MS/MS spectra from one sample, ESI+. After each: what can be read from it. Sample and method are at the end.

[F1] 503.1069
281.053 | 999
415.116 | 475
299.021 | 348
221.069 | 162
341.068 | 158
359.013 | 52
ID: Reads as siloxane background ion. A better scan would help confirm this. Confidence 0.93. Observed at 3303 s.

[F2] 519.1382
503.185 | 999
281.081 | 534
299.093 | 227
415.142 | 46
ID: Reads as siloxane background ion. A better scan would help confirm this. Confidence 0.93. Observed at 3306 s.

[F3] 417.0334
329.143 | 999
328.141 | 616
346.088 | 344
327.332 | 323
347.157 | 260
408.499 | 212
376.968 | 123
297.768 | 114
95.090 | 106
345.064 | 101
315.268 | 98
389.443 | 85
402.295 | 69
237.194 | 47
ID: Reads as inorganic or metal-containing ion. A better scan would help confirm this. Confidence 0.78. Observed at 3307 s.

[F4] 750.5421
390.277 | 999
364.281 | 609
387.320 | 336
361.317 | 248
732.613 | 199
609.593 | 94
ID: Best ion formula, uncertain: C43H77NO7P+. Confidence 0.59. Observed at 3334 s.

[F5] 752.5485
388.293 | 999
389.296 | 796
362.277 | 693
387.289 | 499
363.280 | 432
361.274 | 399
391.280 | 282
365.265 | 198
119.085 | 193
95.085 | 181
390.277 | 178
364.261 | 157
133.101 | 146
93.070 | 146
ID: Best ion formula, uncertain: C43H77NO7P+. Likely class: Glycerophospholipids. The selected precursor is its M+2 isotope peak. Confidence 0.87. Observed at 3334 s.

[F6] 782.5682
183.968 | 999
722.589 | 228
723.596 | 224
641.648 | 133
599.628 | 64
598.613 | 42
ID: Best ion formula, uncertain: C44H81NO8P+. Much of the strong signal is not assigned to this ion. Observed at 3355 s.

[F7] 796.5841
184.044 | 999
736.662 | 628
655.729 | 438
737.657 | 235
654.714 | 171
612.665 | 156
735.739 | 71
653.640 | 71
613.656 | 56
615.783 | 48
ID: Best ion formula, uncertain: C45H83NO8P+. Much of the strong signal is not assigned to this ion. Observed at 3360 s.

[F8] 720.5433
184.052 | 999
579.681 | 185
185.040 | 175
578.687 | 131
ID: Best ion formula, uncertain: C39H77NO8P+. The selected precursor is its M+2 isotope peak. Confidence 0.74. Observed at 3378 s.

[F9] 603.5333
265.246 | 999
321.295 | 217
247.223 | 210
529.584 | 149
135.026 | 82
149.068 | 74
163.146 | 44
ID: Composition C39H71O4+; not identified further. A better scan would help confirm this. Much of the strong signal is not assigned to this ion. Observed at 3388 s.

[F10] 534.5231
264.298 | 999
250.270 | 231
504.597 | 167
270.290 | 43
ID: Composition C35H68NO2+; not identified further. A better scan would help confirm this. Much of the strong signal is not assigned to this ion. Observed at 3428 s.

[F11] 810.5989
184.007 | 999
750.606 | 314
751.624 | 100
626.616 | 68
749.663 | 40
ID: Best ion formula, uncertain: C46H85NO8P+. Confidence 0.72. Observed at 3474 s.

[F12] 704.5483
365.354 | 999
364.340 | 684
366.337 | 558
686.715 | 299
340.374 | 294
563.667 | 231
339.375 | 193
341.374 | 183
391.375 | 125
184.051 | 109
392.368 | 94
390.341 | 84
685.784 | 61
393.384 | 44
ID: Best ion formula, uncertain: C39H77NO7P+. The selected precursor is its M+2 isotope peak. Observed at 3484 s.

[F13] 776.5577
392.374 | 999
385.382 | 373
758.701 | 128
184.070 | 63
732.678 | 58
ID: Composition C45H79NO7P+; not identified further. A better scan would help confirm this. Much of the strong signal is not assigned to this ion. Observed at 3489 s.

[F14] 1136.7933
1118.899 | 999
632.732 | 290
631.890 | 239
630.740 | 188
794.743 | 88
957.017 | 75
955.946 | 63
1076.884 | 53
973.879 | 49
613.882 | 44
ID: Best ion formula, uncertain: C60H112NO18+. The selected precursor is its M+2 isotope peak. Observed at 3524 s.

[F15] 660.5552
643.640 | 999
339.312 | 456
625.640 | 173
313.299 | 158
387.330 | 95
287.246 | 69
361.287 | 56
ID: Composition C41H74NO5+; not identified further. A better scan would help confirm this. Much of the strong signal is not assigned to this ion. Observed at 3526 s.

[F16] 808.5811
184.073 | 999
625.516 | 525
146.982 | 313 [C2H5NaO4P+]
749.508 | 262 [C41H75NaO8P+ (loss of C3H9N)]
603.534 | 183 [C39H71O4+]
808.582 | 145 [C44H84NNaO8P+ (precursor)]
ID: Best ion formula, uncertain: C44H84NNaO8P+. Likely class: Glycerophospholipids. A better scan would help confirm this. Confidence 0.69. Observed at 3537 s.

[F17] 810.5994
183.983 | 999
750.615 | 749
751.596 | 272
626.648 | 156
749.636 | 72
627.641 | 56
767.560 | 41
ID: Best ion formula, uncertain: C46H85NO8P+. Observed at 3540 s.

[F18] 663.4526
495.265 | 999 [C30H40O4P+]
551.329 | 744 [C34H48O4P+]
607.391 | 203 [C38H56O4P+ (loss of C4H8)]
439.203 | 134 [C26H32O4P+]
ID: Likely Tris(2,4-di-tert-butylphenyl)phosphate, CC(C)(C)c1ccc(OP(=O)(Oc2ccc(C(C)(C)C)cc2C(C)(C)C)Oc2ccc(C(C)(C)C)cc2C(C)(C)C)c(C(C)(C)C)c1 (C42H63O4P, [M+H]+). Likely class: Organic phosphoric acids and derivatives. Confidence 0.80. Observed at 3563 s.
Possible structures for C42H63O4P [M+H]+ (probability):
- Tris(2,4-di-tert-butylphenyl)phosphate, CC(C)(C)c1ccc(OP(=O)(Oc2ccc(C(C)(C)C)cc2C(C)(C)C)Oc2ccc(C(C)(C)C)cc2C(C)(C)C)c(C(C)(C)C)c1 80%
- tris(3,5-ditert-butylphenyl) phosphate, CC(C)(C)c1cc(OP(=O)(Oc2cc(C(C)(C)C)cc(C(C)(C)C)c2)Oc2cc(C(C)(C)C)cc(C(C)(C)C)c2)cc(C(C)(C)C)c1 4%
- other 16%

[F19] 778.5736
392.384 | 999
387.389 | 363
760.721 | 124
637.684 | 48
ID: Composition C45H81NO7P+; not identified further. A better scan would help confirm this. Much of the strong signal is not assigned to this ion. Observed at 3587 s.

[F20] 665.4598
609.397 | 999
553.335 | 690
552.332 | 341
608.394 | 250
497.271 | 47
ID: Best ion formula, uncertain: C42H64O4P+. The selected precursor is its M+2 isotope peak. Observed at 3589 s.

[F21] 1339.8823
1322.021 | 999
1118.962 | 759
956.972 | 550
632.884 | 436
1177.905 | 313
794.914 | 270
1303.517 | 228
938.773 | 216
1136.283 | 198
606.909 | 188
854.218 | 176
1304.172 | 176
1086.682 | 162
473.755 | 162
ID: Best ion formula, uncertain: C68H127N2O23+. This ion alone may not settle the call. Much of the strong signal is not assigned to this ion. Observed at 3608 s.

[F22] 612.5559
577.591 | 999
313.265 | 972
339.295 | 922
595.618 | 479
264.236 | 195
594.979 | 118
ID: Best ion formula, uncertain: C37H74NO5+. Much of the strong signal is not assigned to this ion. Observed at 3650 s.

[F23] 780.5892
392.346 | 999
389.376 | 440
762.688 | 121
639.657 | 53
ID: Best ion formula, uncertain: C45H83NO7P+. Observed at 3653 s.

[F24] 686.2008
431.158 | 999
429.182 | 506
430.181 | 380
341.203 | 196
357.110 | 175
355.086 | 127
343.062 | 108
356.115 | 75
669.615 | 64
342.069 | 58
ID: Reads as siloxane background ion. A better scan would help confirm this. Confidence 0.93. Observed at 3653 s.

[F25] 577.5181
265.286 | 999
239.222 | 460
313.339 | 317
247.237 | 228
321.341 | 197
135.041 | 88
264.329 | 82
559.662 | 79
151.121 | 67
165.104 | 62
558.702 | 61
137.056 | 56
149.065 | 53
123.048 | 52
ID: Composition C37H69O4+; not identified further. A better scan would help confirm this. Much of the strong signal is not assigned to this ion. Observed at 3654 s.

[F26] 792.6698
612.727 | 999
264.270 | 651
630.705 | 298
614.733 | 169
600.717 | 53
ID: Best ion formula, uncertain: C48H90NO7+. Much of the strong signal is not assigned to this ion. Observed at 3655 s.

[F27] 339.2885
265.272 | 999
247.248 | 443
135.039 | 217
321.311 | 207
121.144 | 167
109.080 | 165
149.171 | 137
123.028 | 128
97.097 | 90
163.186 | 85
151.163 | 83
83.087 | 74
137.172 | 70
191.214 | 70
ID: Best ion formula, uncertain: C21H39O3+. A better scan would help confirm this. Much of the strong signal is not assigned to this ion. Observed at 3666 s.

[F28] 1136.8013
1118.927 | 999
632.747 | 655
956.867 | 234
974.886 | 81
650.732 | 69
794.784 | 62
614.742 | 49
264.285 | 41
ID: Best ion formula, uncertain: C60H114NO18+. This ion alone may not settle the call. Much of the strong signal is not assigned to this ion. Observed at 3667 s.

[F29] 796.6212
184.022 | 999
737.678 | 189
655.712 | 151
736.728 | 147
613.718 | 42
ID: Best ion formula, uncertain: C46H87NO7P+. Observed at 3704 s.

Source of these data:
Source: Homo sapiens
MS platform: LTQ Orbitrap Velos
Study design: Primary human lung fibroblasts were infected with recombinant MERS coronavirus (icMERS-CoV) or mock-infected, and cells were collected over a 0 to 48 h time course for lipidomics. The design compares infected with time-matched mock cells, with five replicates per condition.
Material: primary lung fibroblasts
Treatment: mock infection (no virus)
Method: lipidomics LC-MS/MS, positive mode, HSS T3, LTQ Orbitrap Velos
Time: 12 h
Study: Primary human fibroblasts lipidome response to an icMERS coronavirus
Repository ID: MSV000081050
